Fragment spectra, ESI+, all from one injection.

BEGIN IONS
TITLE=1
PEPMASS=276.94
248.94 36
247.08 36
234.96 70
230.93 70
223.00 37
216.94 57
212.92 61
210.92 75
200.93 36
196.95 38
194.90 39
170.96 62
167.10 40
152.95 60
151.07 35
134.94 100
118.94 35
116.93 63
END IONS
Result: Likely inorganic or metal-containing ion. (p = 0.65). Elutes at 254 s.

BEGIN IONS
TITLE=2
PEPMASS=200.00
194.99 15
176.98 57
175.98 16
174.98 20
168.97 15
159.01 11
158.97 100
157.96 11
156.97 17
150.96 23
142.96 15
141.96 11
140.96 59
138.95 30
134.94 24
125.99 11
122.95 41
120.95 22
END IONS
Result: Likely inorganic or metal-containing ion. (p = 0.80). Elutes at 254 s.

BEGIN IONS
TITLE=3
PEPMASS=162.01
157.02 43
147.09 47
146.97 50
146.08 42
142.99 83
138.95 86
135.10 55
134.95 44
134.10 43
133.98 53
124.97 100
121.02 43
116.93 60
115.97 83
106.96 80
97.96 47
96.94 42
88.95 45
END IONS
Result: Likely inorganic or metal-containing ion. (p = 0.65). Elutes at 256 s.

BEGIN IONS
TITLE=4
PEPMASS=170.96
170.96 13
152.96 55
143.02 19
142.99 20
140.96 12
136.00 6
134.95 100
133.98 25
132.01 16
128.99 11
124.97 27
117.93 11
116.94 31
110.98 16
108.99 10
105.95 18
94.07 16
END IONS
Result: Likely inorganic or metal-containing ion. (p = 0.65). Elutes at 258 s.

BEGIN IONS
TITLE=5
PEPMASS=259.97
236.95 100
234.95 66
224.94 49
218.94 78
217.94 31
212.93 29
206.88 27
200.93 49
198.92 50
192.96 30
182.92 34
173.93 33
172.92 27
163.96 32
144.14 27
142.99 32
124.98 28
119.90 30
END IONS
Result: Likely inorganic or metal-containing ion. (p = 0.65). Elutes at 263 s.

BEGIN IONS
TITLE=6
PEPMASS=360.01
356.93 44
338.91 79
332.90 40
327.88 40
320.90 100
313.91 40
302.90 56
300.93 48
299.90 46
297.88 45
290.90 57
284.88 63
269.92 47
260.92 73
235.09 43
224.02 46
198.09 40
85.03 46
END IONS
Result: Likely inorganic or metal-containing ion. (p = 0.65). Elutes at 265 s.

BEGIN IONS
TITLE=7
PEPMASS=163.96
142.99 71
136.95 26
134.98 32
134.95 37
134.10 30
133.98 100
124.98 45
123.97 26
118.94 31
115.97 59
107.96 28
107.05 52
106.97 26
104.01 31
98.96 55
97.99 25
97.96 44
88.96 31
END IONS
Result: Likely inorganic or metal-containing ion. (p = 0.65). Elutes at 267 s.

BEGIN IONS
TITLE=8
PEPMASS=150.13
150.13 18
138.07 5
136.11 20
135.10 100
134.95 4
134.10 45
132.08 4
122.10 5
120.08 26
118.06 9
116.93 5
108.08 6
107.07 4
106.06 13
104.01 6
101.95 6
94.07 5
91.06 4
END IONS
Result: The ion is C10H16N+. A better scan would help confirm this. (p = 0.98). Elutes at 274 s.

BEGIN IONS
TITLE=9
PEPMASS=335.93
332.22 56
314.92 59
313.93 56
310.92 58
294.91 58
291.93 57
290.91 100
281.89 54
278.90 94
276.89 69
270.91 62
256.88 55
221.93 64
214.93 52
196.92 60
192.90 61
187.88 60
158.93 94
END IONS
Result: Likely inorganic or metal-containing ion. (p = 0.65). Elutes at 278 s.

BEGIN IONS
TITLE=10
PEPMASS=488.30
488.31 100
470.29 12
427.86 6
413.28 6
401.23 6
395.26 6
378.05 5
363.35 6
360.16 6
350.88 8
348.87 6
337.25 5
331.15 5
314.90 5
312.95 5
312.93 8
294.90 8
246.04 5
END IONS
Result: Best ion formula, uncertain: C26H43NNaO6+. Another ion of the same compound would help confirm this. Elutes at 279 s.

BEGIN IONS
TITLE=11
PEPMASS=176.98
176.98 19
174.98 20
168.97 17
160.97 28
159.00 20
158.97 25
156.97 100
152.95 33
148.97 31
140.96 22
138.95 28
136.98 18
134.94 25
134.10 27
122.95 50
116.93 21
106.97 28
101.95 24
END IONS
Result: Likely inorganic or metal-containing ion. (p = 0.65). Elutes at 279 s.

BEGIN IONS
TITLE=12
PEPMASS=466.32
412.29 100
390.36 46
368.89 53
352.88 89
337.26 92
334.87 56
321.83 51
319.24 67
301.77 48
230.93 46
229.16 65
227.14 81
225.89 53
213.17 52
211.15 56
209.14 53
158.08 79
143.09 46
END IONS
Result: The ion is C26H44NO6+. A better scan would help confirm this. Elutes at 280 s.

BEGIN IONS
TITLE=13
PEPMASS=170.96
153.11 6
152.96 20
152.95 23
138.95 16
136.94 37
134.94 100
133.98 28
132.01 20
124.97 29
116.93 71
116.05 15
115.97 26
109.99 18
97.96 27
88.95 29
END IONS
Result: Likely inorganic or metal-containing ion. (p = 0.80). Elutes at 280 s.

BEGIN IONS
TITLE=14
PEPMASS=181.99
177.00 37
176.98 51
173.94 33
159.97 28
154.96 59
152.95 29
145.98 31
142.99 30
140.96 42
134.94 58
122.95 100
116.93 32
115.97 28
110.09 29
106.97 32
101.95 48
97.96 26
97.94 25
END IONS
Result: Likely inorganic or metal-containing ion. (p = 0.65). Elutes at 281 s.

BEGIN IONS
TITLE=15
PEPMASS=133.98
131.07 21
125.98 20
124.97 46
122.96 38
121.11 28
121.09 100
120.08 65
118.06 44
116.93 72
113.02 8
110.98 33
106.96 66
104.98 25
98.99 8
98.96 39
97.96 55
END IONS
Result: Likely inorganic or metal-containing ion. A better scan would help confirm this. (p = 0.70). Elutes at 282 s.

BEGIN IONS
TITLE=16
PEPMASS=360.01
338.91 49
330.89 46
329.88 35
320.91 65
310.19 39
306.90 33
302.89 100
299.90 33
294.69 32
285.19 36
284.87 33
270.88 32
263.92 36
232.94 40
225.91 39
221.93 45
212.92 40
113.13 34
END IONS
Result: Likely inorganic or metal-containing ion. (p = 0.65). Elutes at 286 s.

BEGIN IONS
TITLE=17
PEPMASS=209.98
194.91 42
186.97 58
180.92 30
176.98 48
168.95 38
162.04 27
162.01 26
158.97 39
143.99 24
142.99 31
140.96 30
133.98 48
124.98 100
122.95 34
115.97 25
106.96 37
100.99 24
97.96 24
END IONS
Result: Likely inorganic or metal-containing ion. (p = 0.65). Elutes at 289 s.

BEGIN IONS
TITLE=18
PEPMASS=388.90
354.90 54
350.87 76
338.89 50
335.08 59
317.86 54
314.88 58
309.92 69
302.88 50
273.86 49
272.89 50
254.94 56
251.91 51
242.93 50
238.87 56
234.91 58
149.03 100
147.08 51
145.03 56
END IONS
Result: Likely inorganic or metal-containing ion. (p = 0.65). Elutes at 289 s.

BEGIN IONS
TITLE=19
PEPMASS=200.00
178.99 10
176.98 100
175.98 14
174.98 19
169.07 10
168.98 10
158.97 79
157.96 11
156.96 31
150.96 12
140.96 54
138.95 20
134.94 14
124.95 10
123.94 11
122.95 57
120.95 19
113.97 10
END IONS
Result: Likely inorganic or metal-containing ion. (p = 0.80). Elutes at 289 s.

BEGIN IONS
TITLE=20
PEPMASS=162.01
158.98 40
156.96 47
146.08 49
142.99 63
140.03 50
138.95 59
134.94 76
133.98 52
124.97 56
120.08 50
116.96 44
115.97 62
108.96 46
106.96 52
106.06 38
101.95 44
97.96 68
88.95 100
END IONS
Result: Likely inorganic or metal-containing ion. (p = 0.65). Elutes at 291 s.

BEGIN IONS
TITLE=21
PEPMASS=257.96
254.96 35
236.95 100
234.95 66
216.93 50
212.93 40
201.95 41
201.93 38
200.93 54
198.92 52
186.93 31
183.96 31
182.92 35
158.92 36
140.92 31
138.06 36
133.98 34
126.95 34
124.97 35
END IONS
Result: Likely inorganic or metal-containing ion. (p = 0.65). Elutes at 291 s.

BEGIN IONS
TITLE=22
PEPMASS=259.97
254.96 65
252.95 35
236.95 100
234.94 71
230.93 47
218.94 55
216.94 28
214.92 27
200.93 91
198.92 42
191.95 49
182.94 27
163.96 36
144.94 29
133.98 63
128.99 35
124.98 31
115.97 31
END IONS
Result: Likely inorganic or metal-containing ion. (p = 0.65). Elutes at 294 s.

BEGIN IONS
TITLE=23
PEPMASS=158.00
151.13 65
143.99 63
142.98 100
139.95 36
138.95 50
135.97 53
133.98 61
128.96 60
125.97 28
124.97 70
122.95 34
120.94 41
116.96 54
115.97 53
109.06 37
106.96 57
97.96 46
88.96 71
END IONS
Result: Likely inorganic or metal-containing ion. (p = 0.65). Elutes at 294 s.

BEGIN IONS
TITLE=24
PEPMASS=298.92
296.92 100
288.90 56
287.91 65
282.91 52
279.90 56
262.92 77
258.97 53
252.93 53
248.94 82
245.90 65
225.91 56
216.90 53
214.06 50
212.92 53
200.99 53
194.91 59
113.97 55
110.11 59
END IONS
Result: Likely inorganic or metal-containing ion. (p = 0.65). Elutes at 302 s.

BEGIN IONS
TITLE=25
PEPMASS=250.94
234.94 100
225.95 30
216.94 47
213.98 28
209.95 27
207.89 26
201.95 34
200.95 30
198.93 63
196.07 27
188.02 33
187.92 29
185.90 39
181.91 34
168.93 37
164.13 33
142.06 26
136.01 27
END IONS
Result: Likely inorganic or metal-containing ion. (p = 0.65). Elutes at 303 s.

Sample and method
Organism or sample type: Homo sapiens
Mass spectrometer: maXis
Run details: material: sputum; clinical group: cystic fibrosis; extract: ethyl acetate then methanol; method: Bruker maXis qTOF, positive mode, LC-MS/MS
Study: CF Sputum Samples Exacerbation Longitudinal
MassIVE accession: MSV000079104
